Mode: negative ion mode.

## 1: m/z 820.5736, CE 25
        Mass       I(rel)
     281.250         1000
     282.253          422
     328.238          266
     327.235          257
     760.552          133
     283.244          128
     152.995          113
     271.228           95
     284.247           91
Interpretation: A weak lead: PC 34:1;O, C42H82NO9P, [M+HCOO]-. Confidence 0.52. The spectrum may be mixed. It comes off at 471 s.

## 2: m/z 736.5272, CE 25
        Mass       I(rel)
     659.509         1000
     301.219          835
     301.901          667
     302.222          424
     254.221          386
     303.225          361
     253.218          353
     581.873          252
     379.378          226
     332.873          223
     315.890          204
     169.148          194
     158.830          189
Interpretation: Likely the lipid SM 34:2;O2 (C39H77N2O6P, [M+Cl]-). What was isolated is the M+1 isotope of that ion. Confidence 0.77. It comes off at 469 s.

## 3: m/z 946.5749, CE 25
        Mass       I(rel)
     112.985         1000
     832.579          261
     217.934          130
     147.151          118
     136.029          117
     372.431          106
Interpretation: Best ion formula, uncertain: C46H83F3NO15-. This ion alone may not settle the call. It comes off at 475 s.

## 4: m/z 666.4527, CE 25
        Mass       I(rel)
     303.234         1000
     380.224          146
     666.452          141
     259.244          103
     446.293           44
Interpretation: Likely formula C37H66NO7P ([M-H]-, ion C37H65NO7P-). Likely class: Glycerophospholipids. Confidence 0.97. It comes off at 468 s.

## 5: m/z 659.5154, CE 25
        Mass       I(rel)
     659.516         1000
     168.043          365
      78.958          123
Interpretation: Likely formula C36H73N2O6P ([M-H]-, ion C36H72N2O6P-). Likely class: Sphingolipids. Confidence 0.98. It comes off at 474 s.

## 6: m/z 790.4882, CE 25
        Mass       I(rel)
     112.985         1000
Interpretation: Ion formula C38H74NNaO12P-; adduct and structure open. This ion alone may not settle the call. It comes off at 475 s.

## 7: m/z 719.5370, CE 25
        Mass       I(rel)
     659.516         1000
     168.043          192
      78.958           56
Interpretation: Losses from the precursor: C2H4O2 to 659.516. Likely the lipid SM 32:1;O2 (C37H75N2O6P, [M+HCOO]-). Confidence 0.87. It comes off at 469 s.

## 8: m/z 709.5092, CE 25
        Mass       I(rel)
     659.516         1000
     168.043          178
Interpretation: Best ion formula, uncertain: C37H75ClN2O6P-. It comes off at 468 s.

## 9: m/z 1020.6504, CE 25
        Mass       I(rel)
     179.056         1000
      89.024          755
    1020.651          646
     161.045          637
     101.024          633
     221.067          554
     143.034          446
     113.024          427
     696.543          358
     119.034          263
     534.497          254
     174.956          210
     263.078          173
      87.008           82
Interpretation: Losses from the precursor: C12H20O10 to 696.543. Tentatively iGb3Cer d18:1/16:1, CCCCCCCCCC=CCCCCC(=O)NC(COC1OC(CO)C(OC2OC(CO)C(O)C(OC3OC(CO)C(O)C(O)C3O)C2O)C(O)C1O)C(O)C=CCCCCCCCCCCCCC or a related isomer (C52H95NO18, [M-H]-). Likely class: Sphingolipids. Confidence 0.52. It comes off at 468 s.

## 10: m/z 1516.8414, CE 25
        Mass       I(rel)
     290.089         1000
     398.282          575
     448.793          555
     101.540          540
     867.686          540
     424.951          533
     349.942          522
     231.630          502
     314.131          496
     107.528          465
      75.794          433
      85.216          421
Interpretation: Best ion formula, uncertain: C71H126N3O31-. Some main peaks are unassigned, so the spectrum may be mixed. It comes off at 468 s.

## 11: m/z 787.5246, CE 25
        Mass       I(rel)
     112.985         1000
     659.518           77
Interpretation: Best ion formula, uncertain: C39H77N2NaO10P-. This ion alone may not settle the call. It comes off at 471 s.

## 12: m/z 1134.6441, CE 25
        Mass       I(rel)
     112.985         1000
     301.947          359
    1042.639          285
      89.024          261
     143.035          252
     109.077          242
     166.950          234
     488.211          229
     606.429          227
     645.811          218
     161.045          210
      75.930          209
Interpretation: Ion formula C54H95F3NO20-; adduct and structure open. This ion alone may not settle the call. It comes off at 471 s.

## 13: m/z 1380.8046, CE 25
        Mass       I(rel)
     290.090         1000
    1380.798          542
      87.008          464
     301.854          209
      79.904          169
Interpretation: Best ion formula, uncertain: C67H118N3O26-. This scan alone may not settle the call. Confidence 0.70. It comes off at 469 s.
Ranked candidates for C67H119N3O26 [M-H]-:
  GM2 d18:1/18:1, CCCCCCCCC=CCCCCCCCC(=O)NC(COC1OC(CO)C(OC2OC(CO)C(OC3OC(CO)C(O)C(O)C3NC(C)=O)C(OC3(C(=O)O)CC(O)C(NC(C)=O)C(C(O)C(O)CO)O3)C2O)C(O)C1O)C(O)C=CCCCCCCCCCCCCC 19%
  GM2 d20:0/16:2, CCCC=CCC=CCCCCCCCC(=O)NC(COC1OC(CO)C(OC2OC(CO)C(OC3OC(CO)C(O)C(O)C3NC(C)=O)C(OC3(C(=O)O)CC(O)C(NC(C)=O)C(C(O)C(O)CO)O3)C2O)C(O)C1O)C(O)CCCCCCCCCCCCCCCCC 7%
  GM2 d18:0/18:2, CCCCCC=CCC=CCCCCCCCC(=O)NC(COC1OC(CO)C(OC2OC(CO)C(OC3OC(CO)C(O)C(O)C3NC(C)=O)C(OC3(C(=O)O)CC(O)C(NC(C)=O)C(C(O)C(O)CO)O3)C2O)C(O)C1O)C(O)CCCCCCCCCCCCCCC 4%
  GM2 d20:1/16:1, CCCCCCC=CCCCCCCCC(=O)NC(COC1OC(CO)C(OC2OC(CO)C(OC3OC(CO)C(O)C(O)C3NC(C)=O)C(OC3(C(=O)O)CC(O)C(NC(C)=O)C(C(O)C(O)CO)O3)C2O)C(O)C1O)C(O)C=CCCCCCCCCCCCCCCC 3%
  something else 67%

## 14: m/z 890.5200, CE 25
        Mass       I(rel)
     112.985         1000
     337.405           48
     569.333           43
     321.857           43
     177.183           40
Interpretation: Best ion formula, uncertain: C46H78NNaO12P-. This ion alone may not settle the call. It comes off at 469 s.

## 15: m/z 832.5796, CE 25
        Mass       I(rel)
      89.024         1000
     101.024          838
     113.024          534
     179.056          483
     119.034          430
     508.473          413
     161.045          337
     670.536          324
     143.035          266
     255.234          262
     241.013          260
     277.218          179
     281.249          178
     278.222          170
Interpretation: Losses from the precursor: C12H20O10 to 508.473. Best ion formula, uncertain: C44H82NO13-. It comes off at 476 s.

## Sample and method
Sample origin: Homo sapiens
MS platform: ABI Sciex 6600 TripleTOF
Preparation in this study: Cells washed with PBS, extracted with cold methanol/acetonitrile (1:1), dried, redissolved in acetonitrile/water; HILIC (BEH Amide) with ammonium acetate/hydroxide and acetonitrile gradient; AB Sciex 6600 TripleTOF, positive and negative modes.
Material: Cultured cells
Strain: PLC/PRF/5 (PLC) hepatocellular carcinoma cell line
Genotype: wild type
Run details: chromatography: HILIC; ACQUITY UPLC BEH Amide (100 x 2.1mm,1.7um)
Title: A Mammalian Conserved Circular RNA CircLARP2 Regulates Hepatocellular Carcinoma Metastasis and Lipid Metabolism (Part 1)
